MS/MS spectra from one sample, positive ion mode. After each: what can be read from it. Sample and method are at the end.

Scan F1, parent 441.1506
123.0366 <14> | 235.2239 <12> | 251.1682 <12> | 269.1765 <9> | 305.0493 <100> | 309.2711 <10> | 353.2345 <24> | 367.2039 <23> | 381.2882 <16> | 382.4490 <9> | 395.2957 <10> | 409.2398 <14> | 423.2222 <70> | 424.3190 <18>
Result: The ion is C22H26NaO8+. This scan alone may not settle the call. Retention time: 401 s.

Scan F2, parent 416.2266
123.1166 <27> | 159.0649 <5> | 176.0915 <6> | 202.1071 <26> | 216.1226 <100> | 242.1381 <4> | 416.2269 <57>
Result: Likely formula C20H33NO8 ([M+H]+, ion C20H34NO8+). Retention time: 246 s.
Possible structures for C20H33NO8 [M+H]+ (probability): COC(=O)CCC(=O)OCCN1C(C)(C)CC(OC(=O)CCC(=O)O)CC1(C)C (in silico) 0.13; none of these 0.87
Peak formulas, by exact mass: 123.1166 = C9H15+; 159.0649 = C7H11O4+; 176.0915 = C7H14NO4+; 202.1071 = C9H16NO4+; 216.1226 = C10H18NO4+; 416.2269 = C20H34NO8+ precursor

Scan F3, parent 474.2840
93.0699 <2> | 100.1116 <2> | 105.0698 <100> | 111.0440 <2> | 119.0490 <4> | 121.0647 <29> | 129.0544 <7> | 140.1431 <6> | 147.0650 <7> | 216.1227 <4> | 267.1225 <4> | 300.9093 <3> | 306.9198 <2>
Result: Ranked ion formulas (unconfirmed): C27H40NO6+ (84% of fragment height). If C27H40NO6+: fragment formulas: 147.0650 C6H11O4+, 140.1431 C9H18N+, 129.0544 C6H9O3+, 121.0647 C8H9O+, 105.0698 C8H9+. Retention time: 442 s.

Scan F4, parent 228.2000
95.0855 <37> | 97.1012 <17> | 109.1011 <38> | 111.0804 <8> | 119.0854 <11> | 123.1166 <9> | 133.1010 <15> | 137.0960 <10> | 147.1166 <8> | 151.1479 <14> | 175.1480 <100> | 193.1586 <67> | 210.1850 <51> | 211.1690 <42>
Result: Unknown. Retention time: 393 s.

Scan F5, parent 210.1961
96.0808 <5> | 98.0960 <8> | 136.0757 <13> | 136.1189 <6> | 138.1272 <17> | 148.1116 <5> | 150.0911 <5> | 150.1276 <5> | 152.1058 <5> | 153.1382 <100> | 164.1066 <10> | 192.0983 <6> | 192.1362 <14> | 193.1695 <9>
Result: Ion formula probably C12H24N3+. The call may need more than this one scan. Retention time: 322 s.
Peak formulas, by exact mass: 96.0808 = C6H10N+; 98.0960 = C6H12N+; 138.1272 = C9H16N+; 150.1276 = C10H16N+; 153.1382 = C9H17N2+; 193.1695 = C12H21N2+

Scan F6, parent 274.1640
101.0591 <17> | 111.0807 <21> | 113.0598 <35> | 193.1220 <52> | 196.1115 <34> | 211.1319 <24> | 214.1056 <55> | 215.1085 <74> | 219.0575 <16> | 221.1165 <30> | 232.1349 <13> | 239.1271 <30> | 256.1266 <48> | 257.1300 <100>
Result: The ion is C13H24NO5+. This scan alone may not settle the call. Retention time: 270 s.

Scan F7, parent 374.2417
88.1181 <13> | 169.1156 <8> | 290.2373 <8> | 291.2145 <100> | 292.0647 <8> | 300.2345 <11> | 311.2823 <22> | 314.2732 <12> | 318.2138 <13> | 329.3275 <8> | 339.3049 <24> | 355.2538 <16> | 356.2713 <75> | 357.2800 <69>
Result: Ion formula probably C21H32N3O3+. Another ion of the same compound would help confirm this. Retention time: 377 s.

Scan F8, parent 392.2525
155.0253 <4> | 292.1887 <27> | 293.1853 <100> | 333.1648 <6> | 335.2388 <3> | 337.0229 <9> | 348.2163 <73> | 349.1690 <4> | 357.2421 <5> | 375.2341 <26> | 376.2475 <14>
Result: Ion formula probably C21H34N3O4+. Retention time: 417 s.
Peak formulas, by exact mass: 292.1887 = C17H26NO3+; 293.1853 = C16H25N2O3+; 348.2163 = C20H30NO4+

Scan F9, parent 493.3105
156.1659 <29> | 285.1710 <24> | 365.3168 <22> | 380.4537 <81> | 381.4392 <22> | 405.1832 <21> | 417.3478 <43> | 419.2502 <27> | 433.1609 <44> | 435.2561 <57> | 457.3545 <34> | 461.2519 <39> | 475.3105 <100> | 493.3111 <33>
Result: No annotation. Retention time: 332 s.

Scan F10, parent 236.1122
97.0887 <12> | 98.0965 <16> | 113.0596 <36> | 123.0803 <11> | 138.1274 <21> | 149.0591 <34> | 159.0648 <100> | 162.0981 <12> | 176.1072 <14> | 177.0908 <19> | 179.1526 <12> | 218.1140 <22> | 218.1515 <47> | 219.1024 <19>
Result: Ion formula probably C9H18NO6+. The call may need more than this one scan. Retention time: 310 s.

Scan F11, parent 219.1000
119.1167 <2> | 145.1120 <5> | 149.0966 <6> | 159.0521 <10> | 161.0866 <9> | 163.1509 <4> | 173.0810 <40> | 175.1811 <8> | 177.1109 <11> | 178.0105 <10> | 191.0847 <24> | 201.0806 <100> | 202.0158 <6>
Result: The ion is C13H15O3+. This scan alone may not settle the call. Much of the strong signal is not assigned to this ion. Retention time: 397 s.

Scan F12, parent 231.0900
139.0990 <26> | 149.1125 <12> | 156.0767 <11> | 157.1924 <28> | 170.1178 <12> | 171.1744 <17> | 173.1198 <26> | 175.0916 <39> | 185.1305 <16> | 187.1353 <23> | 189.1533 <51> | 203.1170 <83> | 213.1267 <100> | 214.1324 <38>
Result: Small ions: 170.1178 C9H16NO2+. Retention time: 358 s.

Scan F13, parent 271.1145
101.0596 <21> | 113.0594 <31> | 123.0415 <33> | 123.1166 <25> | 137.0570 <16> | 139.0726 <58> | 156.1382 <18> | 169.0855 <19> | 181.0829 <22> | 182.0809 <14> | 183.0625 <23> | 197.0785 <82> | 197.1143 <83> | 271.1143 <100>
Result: Ion formula probably C11H20NaO6+. The call may need more than this one scan. Retention time: 269 s.
Peak formulas, by exact mass: 101.0596 = C5H9O2+; 113.0594 = C6H9O2+; 123.0415 = C5H8NaO2+; 123.1166 = C9H15+; 137.0570 = C6H10NaO2+; 139.0726 = C6H12NaO2+; 169.0855 = C9H13O3+; 181.0829 = C8H14NaO3+; 183.0625 = C7H12NaO4+; 197.0785 = C8H14NaO4+; 197.1143 = C9H18NaO3+; 271.1143 = C11H20NaO6+ precursor

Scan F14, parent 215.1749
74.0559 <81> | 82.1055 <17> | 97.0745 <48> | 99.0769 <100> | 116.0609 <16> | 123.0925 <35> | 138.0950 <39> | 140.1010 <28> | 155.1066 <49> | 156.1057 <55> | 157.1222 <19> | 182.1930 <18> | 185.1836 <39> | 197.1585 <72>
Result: Small ions: 157.1222 C9H17O2+, 155.1066 C9H15O2+. Retention time: 236 s.

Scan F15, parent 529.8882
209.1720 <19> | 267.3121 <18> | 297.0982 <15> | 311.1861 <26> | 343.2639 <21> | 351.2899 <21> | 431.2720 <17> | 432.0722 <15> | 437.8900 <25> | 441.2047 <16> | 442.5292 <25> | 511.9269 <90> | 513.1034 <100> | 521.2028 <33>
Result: Reads as inorganic or metal-containing ion. This scan alone may not settle the call. Retention time: 141 s.

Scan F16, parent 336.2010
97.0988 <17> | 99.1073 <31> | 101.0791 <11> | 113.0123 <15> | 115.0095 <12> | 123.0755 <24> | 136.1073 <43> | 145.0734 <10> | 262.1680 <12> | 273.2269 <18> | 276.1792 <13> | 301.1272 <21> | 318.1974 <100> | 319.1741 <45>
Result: Precursor loses NH3 to 319.1741. Retention time: 320 s.

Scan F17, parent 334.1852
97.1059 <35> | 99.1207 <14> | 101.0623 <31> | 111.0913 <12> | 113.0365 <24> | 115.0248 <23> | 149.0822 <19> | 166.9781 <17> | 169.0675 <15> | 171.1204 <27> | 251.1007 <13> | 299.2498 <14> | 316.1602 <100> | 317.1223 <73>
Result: Small ions: 111.0913 C6H11N2+. Retention time: 343 s.

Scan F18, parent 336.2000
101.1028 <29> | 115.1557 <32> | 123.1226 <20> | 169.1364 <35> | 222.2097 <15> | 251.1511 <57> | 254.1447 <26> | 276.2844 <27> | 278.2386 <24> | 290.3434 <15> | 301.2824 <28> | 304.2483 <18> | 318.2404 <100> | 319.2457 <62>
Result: No annotation. Retention time: 193 s.

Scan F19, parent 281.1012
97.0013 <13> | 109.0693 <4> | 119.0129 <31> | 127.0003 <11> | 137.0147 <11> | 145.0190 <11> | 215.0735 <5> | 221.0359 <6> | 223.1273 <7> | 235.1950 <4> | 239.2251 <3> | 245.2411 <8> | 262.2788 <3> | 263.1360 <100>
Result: The ion is C14H17O6+. This scan alone may not settle the call. Much of the strong signal is not assigned to this ion. Retention time: 448 s.

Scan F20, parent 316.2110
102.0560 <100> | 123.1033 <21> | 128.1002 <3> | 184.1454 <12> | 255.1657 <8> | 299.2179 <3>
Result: Ion formula probably C16H30NO5+. Retention time: 292 s.

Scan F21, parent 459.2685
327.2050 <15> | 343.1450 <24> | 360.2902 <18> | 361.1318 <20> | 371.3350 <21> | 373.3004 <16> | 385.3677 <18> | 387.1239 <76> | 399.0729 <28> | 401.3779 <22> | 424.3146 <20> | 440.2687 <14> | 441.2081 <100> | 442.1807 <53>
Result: The ion is C22H39N2O8+. Another ion of the same compound would help confirm this. Much of the strong signal is not assigned to this ion. Retention time: 456 s.

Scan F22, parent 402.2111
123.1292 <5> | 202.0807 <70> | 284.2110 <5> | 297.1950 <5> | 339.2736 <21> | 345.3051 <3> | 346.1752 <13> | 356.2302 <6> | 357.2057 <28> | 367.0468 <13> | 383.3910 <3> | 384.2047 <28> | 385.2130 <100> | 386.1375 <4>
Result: The ion is C19H32NO8+. This scan alone may not settle the call. Much of the strong signal is not assigned to this ion. Retention time: 165 s.

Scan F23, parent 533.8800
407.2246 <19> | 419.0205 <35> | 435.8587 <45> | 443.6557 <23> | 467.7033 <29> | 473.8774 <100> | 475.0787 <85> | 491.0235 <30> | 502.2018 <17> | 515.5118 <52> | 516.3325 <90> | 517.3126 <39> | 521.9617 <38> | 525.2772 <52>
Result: Reads as inorganic or metal-containing ion. This scan alone may not settle the call. Retention time: 143 s.

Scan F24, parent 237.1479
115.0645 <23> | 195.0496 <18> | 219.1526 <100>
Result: The ion is C14H21O3+. This scan alone may not settle the call. Much of the strong signal is not assigned to this ion. Retention time: 405 s.

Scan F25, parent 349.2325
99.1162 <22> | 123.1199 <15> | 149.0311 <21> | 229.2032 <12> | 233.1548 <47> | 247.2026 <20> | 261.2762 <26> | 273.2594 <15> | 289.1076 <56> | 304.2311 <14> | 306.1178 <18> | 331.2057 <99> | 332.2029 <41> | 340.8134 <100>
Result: Small ions: 99.1162 C7H15+. Retention time: 255 s.

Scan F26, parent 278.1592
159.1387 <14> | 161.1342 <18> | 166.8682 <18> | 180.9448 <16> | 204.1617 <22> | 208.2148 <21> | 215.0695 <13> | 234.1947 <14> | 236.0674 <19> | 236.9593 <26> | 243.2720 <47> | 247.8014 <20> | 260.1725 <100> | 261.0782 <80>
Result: Ion formula probably C12H24NO6+. Another ion of the same compound would help confirm this. Much of the strong signal is not assigned to this ion. Retention time: 213 s.

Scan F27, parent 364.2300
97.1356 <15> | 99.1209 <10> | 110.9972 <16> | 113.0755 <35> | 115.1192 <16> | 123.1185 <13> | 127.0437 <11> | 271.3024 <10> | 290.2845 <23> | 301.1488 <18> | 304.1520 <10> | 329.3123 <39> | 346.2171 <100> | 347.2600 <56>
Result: No annotation. Retention time: 315 s.

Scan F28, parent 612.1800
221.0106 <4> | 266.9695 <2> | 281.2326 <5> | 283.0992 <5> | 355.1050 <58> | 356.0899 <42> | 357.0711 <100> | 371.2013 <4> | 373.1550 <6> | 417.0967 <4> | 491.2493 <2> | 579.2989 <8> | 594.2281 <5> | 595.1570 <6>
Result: Ranked ion formulas (unconfirmed): C29H30N3O12+ (72% of fragment height). Retention time: 153 s.

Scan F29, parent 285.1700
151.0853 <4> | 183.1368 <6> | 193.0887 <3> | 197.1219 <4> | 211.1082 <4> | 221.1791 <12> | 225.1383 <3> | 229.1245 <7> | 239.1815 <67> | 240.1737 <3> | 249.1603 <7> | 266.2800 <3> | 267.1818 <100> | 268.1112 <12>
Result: The ion is C15H25O5+. This scan alone may not settle the call. Much of the strong signal is not assigned to this ion. Retention time: 180 s.

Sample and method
Source: Homo sapiens
Instrument: LTQ Orbitrap Velos
Study design: Primary human airway epithelial cells were infected with icMERS-CoV or mock-infected and collected over a time course (0 to 48 h) for lipidomics. The design allows comparison of infected versus mock cells at matched time points.
Sample: material: primary human airway epithelial cells; time: 48 h; extract: MPLEx chloroform/methanol, organic phase; treatment: mock infection; method: lipidomics, positive mode, LTQ Orbitrap Velos, HSS T3 column
Project: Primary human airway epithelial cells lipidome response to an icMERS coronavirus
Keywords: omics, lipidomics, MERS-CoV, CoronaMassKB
